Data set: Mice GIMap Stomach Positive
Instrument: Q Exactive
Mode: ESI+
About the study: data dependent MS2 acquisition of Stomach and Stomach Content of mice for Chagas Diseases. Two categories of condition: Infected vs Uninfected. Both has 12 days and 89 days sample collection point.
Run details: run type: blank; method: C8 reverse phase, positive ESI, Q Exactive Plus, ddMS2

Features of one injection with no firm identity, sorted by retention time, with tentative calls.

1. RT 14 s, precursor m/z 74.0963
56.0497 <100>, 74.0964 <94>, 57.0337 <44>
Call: Ion formula C4H12N+; adduct and structure open. Possibly formed in the source.

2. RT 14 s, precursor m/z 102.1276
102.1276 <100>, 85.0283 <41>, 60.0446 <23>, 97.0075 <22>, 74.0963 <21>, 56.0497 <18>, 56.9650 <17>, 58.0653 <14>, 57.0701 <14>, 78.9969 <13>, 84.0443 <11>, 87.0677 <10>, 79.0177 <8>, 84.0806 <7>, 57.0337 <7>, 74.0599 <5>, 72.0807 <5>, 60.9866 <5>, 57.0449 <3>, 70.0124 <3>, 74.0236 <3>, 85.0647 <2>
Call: Best ion formula, uncertain: C6H16N+.

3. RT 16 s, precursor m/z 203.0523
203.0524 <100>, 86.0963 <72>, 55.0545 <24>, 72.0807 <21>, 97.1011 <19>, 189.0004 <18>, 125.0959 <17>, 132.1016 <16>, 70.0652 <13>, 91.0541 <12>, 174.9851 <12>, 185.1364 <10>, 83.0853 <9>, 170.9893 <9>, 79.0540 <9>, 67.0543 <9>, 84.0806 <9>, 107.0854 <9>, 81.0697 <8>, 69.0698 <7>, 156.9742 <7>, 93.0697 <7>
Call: Low-mass fragments fit 91.0541 C7H7+, 79.0540 C6H7+. Often a marker: 91.0541 (benzyl or tropylium); isomers are possible.

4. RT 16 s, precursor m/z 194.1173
194.1173 <100> [C11H16NO2+ precursor], 135.0438 <90> [C8H7O2+ (C3H9N lost)], 58.0653 <22> [C3H8N+], 107.0489 <16> [C7H7O+ (C4H9NO lost)]
Call: Tentatively (4-carboxyphenyl)methyl-trimethylazanium, C[N+](C)(C)Cc1ccc(C(=O)O)cc1 or a related isomer (C11H16NO2, [M]+).
Ranked candidates for C11H16NO2 [M]+: (4-carboxyphenyl)methyl-trimethylazanium, C[N+](C)(C)Cc1ccc(C(=O)O)cc1: 35%; (3-carboxyphenyl)methyl-trimethylazanium, C[N+](C)(C)Cc1cccc(C(=O)O)c1: 6%; not listed: 59%

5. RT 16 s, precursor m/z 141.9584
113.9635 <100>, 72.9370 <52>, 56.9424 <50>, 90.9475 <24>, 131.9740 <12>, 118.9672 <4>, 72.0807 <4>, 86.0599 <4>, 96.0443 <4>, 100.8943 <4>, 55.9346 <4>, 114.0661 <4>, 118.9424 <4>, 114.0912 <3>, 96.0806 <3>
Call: Reads as inorganic or metal-containing ion.

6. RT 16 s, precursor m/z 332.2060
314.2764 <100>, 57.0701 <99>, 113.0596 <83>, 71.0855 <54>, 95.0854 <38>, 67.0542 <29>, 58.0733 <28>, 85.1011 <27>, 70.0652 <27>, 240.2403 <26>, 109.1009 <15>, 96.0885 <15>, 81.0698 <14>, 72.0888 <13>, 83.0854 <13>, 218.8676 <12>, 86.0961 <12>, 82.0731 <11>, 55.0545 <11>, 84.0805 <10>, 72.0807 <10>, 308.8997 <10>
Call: Low-mass fragments fit 113.0596 C6H9O2+, 109.1009 C8H13+, 95.0854 C7H11+, 86.0961 C5H12N+, 85.1011 C6H13+, 84.0805 C5H10N+, 83.0854 C6H11+, 81.0698 C6H9+, 72.0807 C4H10N+, 71.0855 C5H11+, 70.0652 C4H8N+, 67.0542 C5H7+, 57.0701 C4H9+, 55.0545 C4H7+. Often a marker: 70.0652 (proline immonium); isomers are possible.

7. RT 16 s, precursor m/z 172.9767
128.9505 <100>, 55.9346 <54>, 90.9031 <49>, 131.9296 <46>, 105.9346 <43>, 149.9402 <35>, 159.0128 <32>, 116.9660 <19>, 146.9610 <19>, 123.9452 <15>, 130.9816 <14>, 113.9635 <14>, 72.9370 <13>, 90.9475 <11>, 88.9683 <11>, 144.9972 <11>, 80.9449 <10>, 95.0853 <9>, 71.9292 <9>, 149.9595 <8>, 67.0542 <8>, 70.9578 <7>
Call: Reads as inorganic or metal-containing ion.

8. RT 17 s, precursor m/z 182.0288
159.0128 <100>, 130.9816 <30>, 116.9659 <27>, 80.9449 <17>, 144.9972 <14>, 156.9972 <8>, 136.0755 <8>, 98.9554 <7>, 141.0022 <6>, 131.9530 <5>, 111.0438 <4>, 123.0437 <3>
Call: Reads as inorganic or metal-containing ion. A better scan would help confirm this.
